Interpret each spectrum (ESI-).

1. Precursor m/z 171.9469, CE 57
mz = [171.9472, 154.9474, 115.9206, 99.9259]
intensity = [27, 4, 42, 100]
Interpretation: Likely inorganic or metal-containing ion. A better scan would help confirm this. (p = 0.78). Retention 3.9 min.

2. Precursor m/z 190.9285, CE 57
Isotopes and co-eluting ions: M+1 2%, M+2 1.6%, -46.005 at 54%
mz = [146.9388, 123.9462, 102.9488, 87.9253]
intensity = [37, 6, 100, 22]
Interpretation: Likely inorganic or metal-containing ion. (p = 0.80). Retention 3.9 min.

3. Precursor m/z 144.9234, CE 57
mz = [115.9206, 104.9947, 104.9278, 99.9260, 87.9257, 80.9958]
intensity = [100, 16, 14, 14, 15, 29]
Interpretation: Reads as iron adduct ion (FeC2HO4-). A better scan would help confirm this. (p = 0.94) The spectrum may be mixed. Retention 3.9 min.

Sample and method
Mass spectrometer: Thermo Q Exactive HF hybrid Orbitrap
Sample metadata: run type: blank
Data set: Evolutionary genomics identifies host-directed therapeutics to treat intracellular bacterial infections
